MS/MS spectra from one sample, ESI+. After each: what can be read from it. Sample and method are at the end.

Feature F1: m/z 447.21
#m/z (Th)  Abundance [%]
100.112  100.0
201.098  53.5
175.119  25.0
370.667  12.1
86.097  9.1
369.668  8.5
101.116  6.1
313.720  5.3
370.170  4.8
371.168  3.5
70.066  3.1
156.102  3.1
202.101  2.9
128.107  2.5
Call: Small ions: 100.112 C6H14N+, 86.097 C5H12N+. Elutes at 10.3 min.

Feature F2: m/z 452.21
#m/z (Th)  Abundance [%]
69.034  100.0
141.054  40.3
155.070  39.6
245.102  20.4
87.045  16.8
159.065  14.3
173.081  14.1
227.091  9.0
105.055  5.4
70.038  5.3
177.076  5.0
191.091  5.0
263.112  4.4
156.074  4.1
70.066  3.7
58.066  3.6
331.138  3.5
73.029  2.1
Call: Small ions: 105.055 C4H9O3+, 87.045 C4H7O2+, 69.034 C4H5O+. Elutes at 10.5 min.

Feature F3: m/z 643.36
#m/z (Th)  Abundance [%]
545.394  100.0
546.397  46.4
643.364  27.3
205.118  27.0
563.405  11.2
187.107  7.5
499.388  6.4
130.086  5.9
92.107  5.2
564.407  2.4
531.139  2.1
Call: Small ions: 130.086 C6H12NO2+. Elutes at 10.6 min.

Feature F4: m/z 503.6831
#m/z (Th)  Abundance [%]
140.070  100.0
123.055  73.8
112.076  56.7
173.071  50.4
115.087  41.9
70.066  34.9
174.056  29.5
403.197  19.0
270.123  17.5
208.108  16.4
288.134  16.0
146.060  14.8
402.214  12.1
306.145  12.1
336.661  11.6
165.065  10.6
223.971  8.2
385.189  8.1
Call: Small ions: 123.055 C6H7N2O+, 115.087 C5H11N2O+, 112.076 C6H10NO+, 70.066 C4H8N+. Elutes at 10.7 min.

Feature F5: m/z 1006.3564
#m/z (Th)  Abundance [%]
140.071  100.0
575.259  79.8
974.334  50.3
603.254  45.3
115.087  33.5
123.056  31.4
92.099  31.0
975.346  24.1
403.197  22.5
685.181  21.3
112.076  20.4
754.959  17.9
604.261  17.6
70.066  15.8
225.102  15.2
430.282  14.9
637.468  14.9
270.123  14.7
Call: Small ions: 123.056 C6H7N2O+, 115.087 C5H11N2O+, 112.076 C6H10NO+. Elutes at 10.7 min.

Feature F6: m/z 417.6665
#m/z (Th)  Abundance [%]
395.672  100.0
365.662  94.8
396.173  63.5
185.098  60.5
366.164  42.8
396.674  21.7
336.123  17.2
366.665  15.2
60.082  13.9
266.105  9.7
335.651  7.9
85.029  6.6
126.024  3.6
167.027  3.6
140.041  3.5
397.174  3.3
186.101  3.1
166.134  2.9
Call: Small ions: 85.029 C4H5O2+, 60.082 C3H10N+. Elutes at 10.8 min.

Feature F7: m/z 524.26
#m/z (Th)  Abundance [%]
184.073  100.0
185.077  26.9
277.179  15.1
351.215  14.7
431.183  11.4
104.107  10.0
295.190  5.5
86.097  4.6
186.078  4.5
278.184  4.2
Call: Small ions: 104.107 C5H14NO+. Elutes at 10.8 min.

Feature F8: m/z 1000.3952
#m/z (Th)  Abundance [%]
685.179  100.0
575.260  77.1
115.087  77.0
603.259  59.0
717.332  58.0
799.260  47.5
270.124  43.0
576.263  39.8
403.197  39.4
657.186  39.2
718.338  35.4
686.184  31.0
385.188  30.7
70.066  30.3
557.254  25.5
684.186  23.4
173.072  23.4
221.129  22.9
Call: Small ions: 115.087 C5H11N2O+. Elutes at 10.9 min.

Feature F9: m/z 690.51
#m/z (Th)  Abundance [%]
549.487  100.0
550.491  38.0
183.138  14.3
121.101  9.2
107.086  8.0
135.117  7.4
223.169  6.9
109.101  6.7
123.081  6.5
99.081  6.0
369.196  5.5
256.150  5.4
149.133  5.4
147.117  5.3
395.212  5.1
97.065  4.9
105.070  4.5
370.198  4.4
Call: Small ions: 149.133 C11H17+, 147.117 C11H15+, 135.117 C10H15+, 123.081 C8H11O+, 121.101 C9H13+, 109.101 C8H13+, 107.086 C8H11+, 99.081 C6H11O+. Elutes at 10.9 min.

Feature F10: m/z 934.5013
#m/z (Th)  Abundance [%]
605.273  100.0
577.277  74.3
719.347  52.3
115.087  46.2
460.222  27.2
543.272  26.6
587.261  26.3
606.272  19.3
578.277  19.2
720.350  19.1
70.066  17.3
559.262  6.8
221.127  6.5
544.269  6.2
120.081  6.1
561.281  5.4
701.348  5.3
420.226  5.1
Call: Small ions: 120.081 C8H10N+, 115.087 C5H11N2O+, 70.066 C4H8N+. Elutes at 10.9 min.

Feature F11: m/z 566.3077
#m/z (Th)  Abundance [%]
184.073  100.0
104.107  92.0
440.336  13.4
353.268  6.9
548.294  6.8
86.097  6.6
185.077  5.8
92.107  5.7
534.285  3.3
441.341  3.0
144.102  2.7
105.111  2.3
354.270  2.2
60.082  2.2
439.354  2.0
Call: Small ions: 104.107 C5H14NO+, 86.097 C5H12N+. Elutes at 10.9 min.

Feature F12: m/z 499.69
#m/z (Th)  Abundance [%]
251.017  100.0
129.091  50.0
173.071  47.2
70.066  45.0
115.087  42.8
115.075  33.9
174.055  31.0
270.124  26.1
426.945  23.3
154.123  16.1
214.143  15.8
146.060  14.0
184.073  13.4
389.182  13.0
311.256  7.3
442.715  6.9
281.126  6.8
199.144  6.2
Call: Small ions: 115.087 C5H11N2O+, 115.075 C6H11O2+, 70.066 C4H8N+. Elutes at 11.0 min.

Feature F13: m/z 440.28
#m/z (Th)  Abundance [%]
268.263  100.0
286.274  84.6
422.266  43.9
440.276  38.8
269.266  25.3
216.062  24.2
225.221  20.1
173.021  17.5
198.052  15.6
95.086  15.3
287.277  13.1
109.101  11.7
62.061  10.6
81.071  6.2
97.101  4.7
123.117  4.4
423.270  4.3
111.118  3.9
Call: Small ions: 109.101 C8H13+, 95.086 C7H11+, 81.071 C6H9+. Elutes at 11.0 min.

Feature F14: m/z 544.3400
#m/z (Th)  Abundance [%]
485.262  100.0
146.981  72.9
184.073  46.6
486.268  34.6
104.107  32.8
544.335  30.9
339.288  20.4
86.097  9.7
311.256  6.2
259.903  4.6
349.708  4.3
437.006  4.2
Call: Small ions: 104.107 C5H14NO+, 86.097 C5H12N+. Elutes at 11.0 min.

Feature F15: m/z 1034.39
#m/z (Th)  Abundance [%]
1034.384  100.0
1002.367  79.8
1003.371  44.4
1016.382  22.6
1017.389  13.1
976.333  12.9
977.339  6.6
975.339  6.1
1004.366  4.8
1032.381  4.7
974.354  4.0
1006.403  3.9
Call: Not annotated. Elutes at 11.0 min.

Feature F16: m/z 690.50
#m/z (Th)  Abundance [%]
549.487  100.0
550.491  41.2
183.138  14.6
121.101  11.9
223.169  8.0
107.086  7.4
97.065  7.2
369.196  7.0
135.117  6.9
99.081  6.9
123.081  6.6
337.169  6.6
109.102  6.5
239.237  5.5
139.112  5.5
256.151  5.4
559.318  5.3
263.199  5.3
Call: Small ions: 135.117 C10H15+, 123.081 C8H11O+, 121.101 C9H13+, 109.102 C8H13+, 107.086 C8H11+, 99.081 C6H11O+, 97.065 C6H9O+. Elutes at 11.1 min.

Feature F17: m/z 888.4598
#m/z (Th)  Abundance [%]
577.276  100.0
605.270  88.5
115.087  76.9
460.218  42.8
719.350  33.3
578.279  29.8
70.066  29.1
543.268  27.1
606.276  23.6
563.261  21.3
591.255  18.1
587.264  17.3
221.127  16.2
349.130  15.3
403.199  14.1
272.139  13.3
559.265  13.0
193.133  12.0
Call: Small ions: 115.087 C5H11N2O+, 70.066 C4H8N+. Elutes at 11.1 min.

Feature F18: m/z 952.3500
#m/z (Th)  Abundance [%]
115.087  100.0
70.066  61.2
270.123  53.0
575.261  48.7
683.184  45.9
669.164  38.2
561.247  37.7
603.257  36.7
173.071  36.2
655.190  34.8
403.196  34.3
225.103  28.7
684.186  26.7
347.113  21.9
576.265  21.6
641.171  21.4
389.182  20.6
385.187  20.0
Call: Small ions: 115.087 C5H11N2O+, 70.066 C4H8N+. Elutes at 11.1 min.

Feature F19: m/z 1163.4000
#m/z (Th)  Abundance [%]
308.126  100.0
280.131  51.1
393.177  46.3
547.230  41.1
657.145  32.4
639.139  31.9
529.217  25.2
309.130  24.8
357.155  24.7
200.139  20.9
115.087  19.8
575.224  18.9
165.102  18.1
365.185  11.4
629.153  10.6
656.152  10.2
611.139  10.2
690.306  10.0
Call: Small ions: 165.102 C9H13N2O+, 115.087 C5H11N2O+. Elutes at 11.2 min.

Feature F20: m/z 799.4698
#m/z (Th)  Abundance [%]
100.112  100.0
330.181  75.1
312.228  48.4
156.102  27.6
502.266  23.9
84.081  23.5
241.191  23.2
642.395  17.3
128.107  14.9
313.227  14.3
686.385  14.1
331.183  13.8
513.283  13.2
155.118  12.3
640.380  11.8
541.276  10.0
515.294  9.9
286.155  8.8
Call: Small ions: 128.107 C7H14NO+, 100.112 C6H14N+, 84.081 C5H10N+. Elutes at 11.3 min.

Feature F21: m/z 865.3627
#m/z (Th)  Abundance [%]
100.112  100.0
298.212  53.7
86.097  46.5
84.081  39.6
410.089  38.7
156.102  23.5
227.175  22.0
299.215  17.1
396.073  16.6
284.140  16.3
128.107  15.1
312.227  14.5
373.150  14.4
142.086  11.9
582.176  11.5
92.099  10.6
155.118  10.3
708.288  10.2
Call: Small ions: 128.107 C7H14NO+, 100.112 C6H14N+, 86.097 C5H12N+, 84.081 C5H10N+. Elutes at 11.3 min.

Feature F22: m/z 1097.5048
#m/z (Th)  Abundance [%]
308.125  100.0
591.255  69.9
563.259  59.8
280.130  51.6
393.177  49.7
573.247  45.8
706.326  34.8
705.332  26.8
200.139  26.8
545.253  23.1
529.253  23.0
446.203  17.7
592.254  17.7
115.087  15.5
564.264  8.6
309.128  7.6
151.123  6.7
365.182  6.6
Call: Small ions: 151.123 C9H15N2+, 115.087 C5H11N2O+. Elutes at 11.3 min.

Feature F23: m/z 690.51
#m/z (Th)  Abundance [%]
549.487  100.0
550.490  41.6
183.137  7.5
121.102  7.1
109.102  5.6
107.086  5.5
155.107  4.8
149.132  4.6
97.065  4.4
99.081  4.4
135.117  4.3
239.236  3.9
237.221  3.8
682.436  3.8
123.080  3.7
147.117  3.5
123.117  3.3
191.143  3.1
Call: Small ions: 121.102 C9H13+, 109.102 C8H13+, 107.086 C8H11+. Elutes at 11.4 min.

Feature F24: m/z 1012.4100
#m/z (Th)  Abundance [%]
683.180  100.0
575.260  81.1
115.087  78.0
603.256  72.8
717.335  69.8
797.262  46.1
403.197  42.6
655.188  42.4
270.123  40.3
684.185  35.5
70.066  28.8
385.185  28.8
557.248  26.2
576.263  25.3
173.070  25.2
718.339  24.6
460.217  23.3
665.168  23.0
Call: Small ions: 115.087 C5H11N2O+, 70.066 C4H8N+. Elutes at 11.4 min.

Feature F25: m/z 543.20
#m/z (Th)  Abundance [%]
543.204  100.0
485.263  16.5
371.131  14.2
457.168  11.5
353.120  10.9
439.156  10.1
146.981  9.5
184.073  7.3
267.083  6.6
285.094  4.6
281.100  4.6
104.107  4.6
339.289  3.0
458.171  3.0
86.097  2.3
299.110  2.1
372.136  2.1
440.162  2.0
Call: Small ions: 104.107 C5H14NO+, 86.097 C5H12N+. Elutes at 11.4 min.

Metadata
Source: Theonella swinhoei
MS platform: Q Exactive
Preparation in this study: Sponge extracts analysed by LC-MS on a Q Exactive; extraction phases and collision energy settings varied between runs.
Material: sponge tissue
Dataset: Theonella swinhoei (white chemotype)
MassIVE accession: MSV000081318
